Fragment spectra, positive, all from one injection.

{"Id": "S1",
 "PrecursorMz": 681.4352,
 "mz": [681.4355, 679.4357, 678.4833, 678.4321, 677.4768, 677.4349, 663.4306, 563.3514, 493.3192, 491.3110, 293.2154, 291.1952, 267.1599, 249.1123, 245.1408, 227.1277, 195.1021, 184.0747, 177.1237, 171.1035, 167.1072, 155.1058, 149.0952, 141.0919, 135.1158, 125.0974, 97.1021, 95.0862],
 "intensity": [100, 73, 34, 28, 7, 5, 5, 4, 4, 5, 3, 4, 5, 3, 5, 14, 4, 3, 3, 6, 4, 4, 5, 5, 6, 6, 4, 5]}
Best ion formula, uncertain: C39H62NaO8+. This scan alone may not settle the call. Eluted at 8.1 min.

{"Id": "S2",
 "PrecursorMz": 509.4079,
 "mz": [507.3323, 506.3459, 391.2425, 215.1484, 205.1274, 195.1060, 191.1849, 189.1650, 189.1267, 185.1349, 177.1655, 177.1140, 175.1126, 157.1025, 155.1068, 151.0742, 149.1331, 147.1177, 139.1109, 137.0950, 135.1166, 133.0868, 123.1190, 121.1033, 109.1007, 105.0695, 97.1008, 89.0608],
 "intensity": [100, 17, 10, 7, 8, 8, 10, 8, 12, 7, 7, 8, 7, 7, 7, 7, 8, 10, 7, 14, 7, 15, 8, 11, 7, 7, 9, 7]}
Fragments with one fitting formula: 123.1190 C9H15+, 121.1033 C9H13+, 97.1008 C7H13+, 89.0608 C4H9O2+. Formula: undetermined. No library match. Eluted at 8.1 min.

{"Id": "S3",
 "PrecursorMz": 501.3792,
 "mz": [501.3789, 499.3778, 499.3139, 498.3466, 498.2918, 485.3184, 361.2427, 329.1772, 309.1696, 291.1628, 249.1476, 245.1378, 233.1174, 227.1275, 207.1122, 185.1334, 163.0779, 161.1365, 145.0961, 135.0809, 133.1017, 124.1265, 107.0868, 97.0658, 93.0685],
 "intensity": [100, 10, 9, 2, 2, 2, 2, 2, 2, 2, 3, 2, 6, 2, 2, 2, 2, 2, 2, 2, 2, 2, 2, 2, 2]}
Fragments with one fitting formula: 145.0961 C6H13N2O2+, 107.0868 C8H11+. Formula: undetermined. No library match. Eluted at 8.2 min.

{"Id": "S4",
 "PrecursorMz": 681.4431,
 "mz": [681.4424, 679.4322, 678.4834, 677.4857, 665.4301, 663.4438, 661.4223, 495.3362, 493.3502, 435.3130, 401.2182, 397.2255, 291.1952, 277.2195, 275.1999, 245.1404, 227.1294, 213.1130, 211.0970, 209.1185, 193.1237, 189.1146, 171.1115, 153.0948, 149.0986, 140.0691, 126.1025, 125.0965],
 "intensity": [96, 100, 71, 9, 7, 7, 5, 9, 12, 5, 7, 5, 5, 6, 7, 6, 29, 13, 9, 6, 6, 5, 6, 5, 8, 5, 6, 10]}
Best ion formula, uncertain: C39H62NaO8+. This scan alone may not settle the call. Eluted at 8.2 min.

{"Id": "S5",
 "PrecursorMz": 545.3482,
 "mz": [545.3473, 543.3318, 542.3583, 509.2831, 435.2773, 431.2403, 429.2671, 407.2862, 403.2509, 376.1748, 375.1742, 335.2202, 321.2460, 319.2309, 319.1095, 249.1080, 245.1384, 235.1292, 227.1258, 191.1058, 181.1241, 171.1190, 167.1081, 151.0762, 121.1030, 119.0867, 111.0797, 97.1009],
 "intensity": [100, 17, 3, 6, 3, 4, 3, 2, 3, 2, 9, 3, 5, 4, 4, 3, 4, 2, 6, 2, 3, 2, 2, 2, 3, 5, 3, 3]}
Best ion formula, uncertain: C32H49O7+. This scan alone may not settle the call. Eluted at 8.3 min.
Annotated peaks: m/z 545.3473 C32H49O7+ precursor; m/z 435.2773 C25H39O6+ (loss of C7H10O); m/z 431.2403 C25H35O6+ (loss of C7H14O); m/z 429.2671 C26H37O5+ (loss of C6H12O2); m/z 403.2509 C24H35O5+ (loss of C8H14O2); m/z 335.2202 C20H31O4+; m/z 321.2460 C20H33O3+; m/z 319.2309 C20H31O3+; m/z 245.1384 C12H21O5+; m/z 191.1058 C12H15O2+; m/z 181.1241 C11H17O2+; m/z 171.1190 C13H15+; m/z 167.1081 C10H15O2+; m/z 151.0762 C9H11O2+; m/z 121.1030 C9H13+; m/z 119.0867 C9H11+; m/z 111.0797 C7H11O+; m/z 97.1009 C7H13+

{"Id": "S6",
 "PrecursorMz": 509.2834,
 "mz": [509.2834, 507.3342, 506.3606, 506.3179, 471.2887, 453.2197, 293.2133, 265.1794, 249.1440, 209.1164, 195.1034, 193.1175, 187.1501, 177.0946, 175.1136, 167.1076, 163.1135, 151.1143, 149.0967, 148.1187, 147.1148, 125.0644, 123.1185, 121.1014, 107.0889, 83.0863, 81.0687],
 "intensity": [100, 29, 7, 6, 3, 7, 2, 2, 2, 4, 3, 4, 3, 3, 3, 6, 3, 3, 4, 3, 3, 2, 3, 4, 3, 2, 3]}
Best ion formula, uncertain: C29H43NaO4P+. Another ion of the same compound would help confirm this. Eluted at 8.3 min.

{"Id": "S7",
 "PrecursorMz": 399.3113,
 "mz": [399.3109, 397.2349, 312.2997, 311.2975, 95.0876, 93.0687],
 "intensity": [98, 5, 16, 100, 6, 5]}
Candidate ion formulas, none certain: C23H43O5+ (70% of fragment height); C24H39N4O+ (89% of fragment height). The first would be C23H42O5 as [M+H]+. If C23H43O5+: assigned ions: 311.2975 C20H39O2+, 95.0876 C7H11+, 93.0687 C7H9+. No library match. Eluted at 8.4 min.

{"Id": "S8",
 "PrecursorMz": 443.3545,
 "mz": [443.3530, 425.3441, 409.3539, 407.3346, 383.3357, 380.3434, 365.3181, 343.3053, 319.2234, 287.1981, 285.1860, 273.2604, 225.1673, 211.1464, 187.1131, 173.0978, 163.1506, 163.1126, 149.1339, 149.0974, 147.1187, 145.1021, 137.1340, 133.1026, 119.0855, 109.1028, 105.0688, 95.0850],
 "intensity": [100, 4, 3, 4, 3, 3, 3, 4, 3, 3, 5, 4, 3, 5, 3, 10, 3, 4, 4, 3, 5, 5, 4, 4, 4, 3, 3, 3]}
Best ion formula, uncertain: C29H47O3+. Eluted at 8.4 min.
Possible structures for C29H46O3 [M+H]+ (probability): 7-dehydroporiferasterol peroxide, CCC(C=CC(C)C1CCC2C1(C)CCC1C23C=CC2(CC(O)CCC12C)OO3)C(C)C (0.14); CC(=CC(C)C1CCC2C1(C)CCC1C23C=CC2(CC(O)CCC12C)OO3)C(C)C(C)C (0.05); none of these (0.81)
Annotated peaks: m/z 443.3530 C29H47O3+ precursor; m/z 425.3441 C29H45O2+ (loss of H2O); m/z 407.3346 C29H43O+ (loss of 2 H2O); m/z 383.3357 C27H43O+ (loss of C2H4O2); m/z 365.3181 C27H41+ (loss of C2H6O3); m/z 285.1860 C19H25O2+ (loss of C10H22O); m/z 273.2604 C20H33+ (loss of C9H14O3); m/z 225.1673 C17H21+; m/z 187.1131 C13H15O+; m/z 173.0978 C12H13O+; m/z 163.1506 C12H19+; m/z 163.1126 C11H15O+; m/z 149.1339 C11H17+; m/z 149.0974 C10H13O+; m/z 147.1187 C11H15+; m/z 145.1021 C11H13+; m/z 137.1340 C10H17+; m/z 133.1026 C10H13+; m/z 119.0855 C9H11+; m/z 109.1028 C8H13+; m/z 105.0688 C8H9+; m/z 95.0850 C7H11+

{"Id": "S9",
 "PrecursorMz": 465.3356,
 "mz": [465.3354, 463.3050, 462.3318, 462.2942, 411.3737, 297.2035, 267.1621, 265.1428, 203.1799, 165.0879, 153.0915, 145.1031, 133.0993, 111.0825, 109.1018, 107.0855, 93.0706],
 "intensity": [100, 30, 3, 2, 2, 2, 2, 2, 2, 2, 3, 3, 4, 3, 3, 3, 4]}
Best ion formula, uncertain: C29H46NaO3+. Another ion of the same compound would help confirm this. Eluted at 8.4 min.

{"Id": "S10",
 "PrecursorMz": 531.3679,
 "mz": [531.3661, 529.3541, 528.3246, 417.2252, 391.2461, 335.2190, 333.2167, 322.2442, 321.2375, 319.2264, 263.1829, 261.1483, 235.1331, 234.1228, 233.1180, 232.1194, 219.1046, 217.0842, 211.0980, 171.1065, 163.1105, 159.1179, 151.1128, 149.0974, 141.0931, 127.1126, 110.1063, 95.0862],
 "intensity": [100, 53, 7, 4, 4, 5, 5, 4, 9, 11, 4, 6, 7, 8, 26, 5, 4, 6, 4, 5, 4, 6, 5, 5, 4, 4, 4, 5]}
Best ion formula, uncertain: C30H52NaO6+. This scan alone may not settle the call. Eluted at 8.5 min.
Annotated peaks: m/z 531.3661 C30H52NaO6+ precursor; m/z 417.2252 C22H34NaO6+ (loss of C8H18); m/z 321.2375 C18H34NaO3+; m/z 263.1829 C20H23+; m/z 219.1046 C13H15O3+; m/z 211.0980 C11H15O4+; m/z 159.1179 C12H15+; m/z 151.1128 C10H15O+; m/z 149.0974 C10H13O+; m/z 141.0931 C8H13O2+; m/z 127.1126 C8H15O+; m/z 95.0862 C7H11+

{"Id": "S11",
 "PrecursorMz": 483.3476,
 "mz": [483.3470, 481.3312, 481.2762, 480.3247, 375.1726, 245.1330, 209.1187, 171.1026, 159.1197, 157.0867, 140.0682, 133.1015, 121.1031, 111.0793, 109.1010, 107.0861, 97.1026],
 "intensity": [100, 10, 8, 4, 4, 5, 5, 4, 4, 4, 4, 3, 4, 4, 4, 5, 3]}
Best ion formula, uncertain: C31H47O4+. This scan alone may not settle the call. Eluted at 8.5 min.
Annotated peaks: m/z 483.3470 C31H47O4+ precursor; m/z 245.1330 C19H17+; m/z 209.1187 C12H17O3+; m/z 171.1026 C9H15O3+; m/z 157.0867 C8H13O3+; m/z 133.1015 C10H13+; m/z 121.1031 C9H13+; m/z 111.0793 C7H11O+; m/z 109.1010 C8H13+; m/z 107.0861 C8H11+; m/z 97.1026 C7H13+

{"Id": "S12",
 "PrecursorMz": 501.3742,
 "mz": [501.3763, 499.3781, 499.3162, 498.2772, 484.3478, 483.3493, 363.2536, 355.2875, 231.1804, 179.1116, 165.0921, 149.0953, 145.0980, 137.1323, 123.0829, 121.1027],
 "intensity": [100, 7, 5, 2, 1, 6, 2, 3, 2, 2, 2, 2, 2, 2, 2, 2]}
Precursor loses NH3 to 484.3478. Fragments with one fitting formula: 121.1027 C9H13+. Formula: undetermined. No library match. Eluted at 8.6 min.

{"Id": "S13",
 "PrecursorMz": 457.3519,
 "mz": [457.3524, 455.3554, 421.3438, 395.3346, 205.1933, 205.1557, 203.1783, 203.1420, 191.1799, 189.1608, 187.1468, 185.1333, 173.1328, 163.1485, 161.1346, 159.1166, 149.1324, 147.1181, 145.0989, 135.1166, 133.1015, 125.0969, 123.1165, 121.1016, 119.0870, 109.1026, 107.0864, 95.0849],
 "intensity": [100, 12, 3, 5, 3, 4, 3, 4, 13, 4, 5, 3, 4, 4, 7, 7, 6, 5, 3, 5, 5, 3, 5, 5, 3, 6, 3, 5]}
Best ion formula, uncertain: C26H49O6+. Another ion of the same compound would help confirm this. Eluted at 8.6 min.
Annotated peaks: m/z 457.3524 C26H49O6+ precursor; m/z 203.1783 C15H23+; m/z 203.1420 C14H19O+; m/z 191.1799 C14H23+; m/z 187.1468 C14H19+; m/z 185.1333 C14H17+; m/z 173.1328 C13H17+; m/z 163.1485 C12H19+; m/z 161.1346 C12H17+; m/z 159.1166 C12H15+; m/z 149.1324 C11H17+; m/z 147.1181 C11H15+; m/z 135.1166 C10H15+; m/z 133.1015 C10H13+; m/z 125.0969 C8H13O+; m/z 123.1165 C9H15+; m/z 121.1016 C9H13+; m/z 119.0870 C9H11+; m/z 109.1026 C8H13+; m/z 107.0864 C8H11+; m/z 95.0849 C7H11+

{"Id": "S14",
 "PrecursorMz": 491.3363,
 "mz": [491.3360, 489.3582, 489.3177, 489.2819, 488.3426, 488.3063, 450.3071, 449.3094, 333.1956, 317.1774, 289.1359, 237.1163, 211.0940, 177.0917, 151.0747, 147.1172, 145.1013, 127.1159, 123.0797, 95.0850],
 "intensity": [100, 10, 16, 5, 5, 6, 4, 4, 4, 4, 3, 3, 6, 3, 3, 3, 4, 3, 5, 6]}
Best ion formula, uncertain: C27H48NaO6+. This scan alone may not settle the call. Eluted at 8.6 min.

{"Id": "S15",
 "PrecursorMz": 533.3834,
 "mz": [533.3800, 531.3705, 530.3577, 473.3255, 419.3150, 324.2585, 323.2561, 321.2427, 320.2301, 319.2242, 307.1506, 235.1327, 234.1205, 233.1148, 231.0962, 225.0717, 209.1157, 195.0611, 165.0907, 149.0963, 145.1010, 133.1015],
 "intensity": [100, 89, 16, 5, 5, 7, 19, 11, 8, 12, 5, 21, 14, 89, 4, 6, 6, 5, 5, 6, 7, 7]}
Best ion formula, uncertain: C30H54NaO6+. Eluted at 8.6 min.
Annotated peaks: m/z 533.3800 C30H54NaO6+ precursor; m/z 473.3255 C27H46NaO5+ (loss of C3H8O); m/z 307.1506 C15H24NaO5+; m/z 233.1148 C12H18NaO3+; m/z 149.0963 C10H13O+; m/z 133.1015 C10H13+

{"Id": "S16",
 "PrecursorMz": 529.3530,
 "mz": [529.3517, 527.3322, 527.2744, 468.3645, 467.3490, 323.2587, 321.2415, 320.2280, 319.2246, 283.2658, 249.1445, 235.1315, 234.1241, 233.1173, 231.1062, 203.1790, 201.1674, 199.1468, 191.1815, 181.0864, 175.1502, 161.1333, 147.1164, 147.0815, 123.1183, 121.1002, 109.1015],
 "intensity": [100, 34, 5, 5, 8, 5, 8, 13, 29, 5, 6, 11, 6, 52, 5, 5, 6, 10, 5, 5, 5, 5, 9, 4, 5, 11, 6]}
Best ion formula, uncertain: C30H50NaO6+. This scan alone may not settle the call. Eluted at 8.6 min.
Annotated peaks: m/z 529.3517 C30H50NaO6+ precursor; m/z 467.3490 C29H48NaO3+ (loss of CH2O3); m/z 283.2658 C18H35O2+; m/z 249.1445 C13H22NaO3+; m/z 191.1815 C14H23+; m/z 175.1502 C13H19+; m/z 161.1333 C12H17+; m/z 147.0815 C10H11O+; m/z 123.1183 C9H15+; m/z 109.1015 C8H13+

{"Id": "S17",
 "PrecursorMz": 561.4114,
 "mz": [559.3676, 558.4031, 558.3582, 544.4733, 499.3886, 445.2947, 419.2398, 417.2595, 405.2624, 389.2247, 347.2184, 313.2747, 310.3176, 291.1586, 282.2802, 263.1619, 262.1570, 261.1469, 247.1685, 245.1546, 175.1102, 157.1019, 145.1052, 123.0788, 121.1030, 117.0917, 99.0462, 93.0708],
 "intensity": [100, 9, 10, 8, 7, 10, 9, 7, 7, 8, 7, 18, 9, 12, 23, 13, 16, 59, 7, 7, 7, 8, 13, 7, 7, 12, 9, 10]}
Fragments with one fitting formula: 121.1030 C9H13+, 99.0462 C5H7O2+, 93.0708 C7H9+. Formula: undetermined. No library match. Eluted at 8.7 min.

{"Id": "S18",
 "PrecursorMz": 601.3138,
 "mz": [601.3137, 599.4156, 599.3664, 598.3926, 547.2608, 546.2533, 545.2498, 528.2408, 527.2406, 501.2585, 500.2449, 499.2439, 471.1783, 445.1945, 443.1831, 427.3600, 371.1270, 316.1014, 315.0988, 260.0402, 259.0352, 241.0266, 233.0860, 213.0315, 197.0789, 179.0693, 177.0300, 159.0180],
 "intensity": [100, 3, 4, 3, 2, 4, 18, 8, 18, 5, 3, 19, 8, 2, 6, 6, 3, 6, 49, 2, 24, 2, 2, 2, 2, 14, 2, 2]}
Likely formula C28H51O10P ([M+Na]+, ion C28H51NaO10P+). Eluted at 8.8 min.
Annotated peaks: m/z 601.3137 C28H51NaO10P+ precursor; m/z 545.2498 C24H43NaO10P+ (loss of C4H8); m/z 527.2406 C24H41NaO9P+ (loss of C4H10O); m/z 471.1783 C20H33NaO9P+ (loss of C8H18O); m/z 445.1945 C19H35NaO8P+ (loss of C9H16O2); m/z 443.1831 C19H33NaO8P+ (loss of C9H18O2); m/z 427.3600 C27H48NaO2+ (loss of CH3O8P); m/z 371.1270 C15H25NaO7P+; m/z 159.0180 C4H9NaO3P+

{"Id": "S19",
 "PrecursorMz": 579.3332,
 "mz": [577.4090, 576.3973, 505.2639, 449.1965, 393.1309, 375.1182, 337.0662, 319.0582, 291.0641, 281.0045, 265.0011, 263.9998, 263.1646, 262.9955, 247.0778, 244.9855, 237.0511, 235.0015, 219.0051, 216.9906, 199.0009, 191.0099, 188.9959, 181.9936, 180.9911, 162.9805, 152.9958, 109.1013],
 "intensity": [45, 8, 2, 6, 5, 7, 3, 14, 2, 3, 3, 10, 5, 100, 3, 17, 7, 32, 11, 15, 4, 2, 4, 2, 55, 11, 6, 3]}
Likely formula C28H51O10P ([M+H]+, ion C28H52O10P+). This scan alone may not settle the call. Eluted at 8.8 min.
Possible structures for C28H51O10P [M+H]+ (probability): CCCCOC(=O)CC(C(=O)OCCCC)P(=O)(OCCCC)C(CC(=O)OCCCC)C(=O)OCCCC (in silico) (0.13); none of these (0.87)
Annotated peaks: m/z 449.1965 C20H34O9P+ (loss of C8H18O); m/z 393.1309 C16H26O9P+ (loss of C12H26O); m/z 263.1646 C16H23O3+; m/z 244.9855 C8H6O7P+; m/z 237.0511 C8H14O6P+; m/z 219.0051 C7H8O6P+; m/z 216.9906 C7H6O6P+; m/z 180.9911 C4H6O6P+; m/z 162.9805 C4H4O5P+; m/z 152.9958 C3H6O5P+

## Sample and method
Sample origin: Homo sapiens
Acquired on: maXis
Study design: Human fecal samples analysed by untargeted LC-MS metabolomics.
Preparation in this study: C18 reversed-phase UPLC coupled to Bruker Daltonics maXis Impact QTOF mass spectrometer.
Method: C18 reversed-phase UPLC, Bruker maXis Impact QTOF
Material: feces
Study: ONR - Human- QTOF
MassIVE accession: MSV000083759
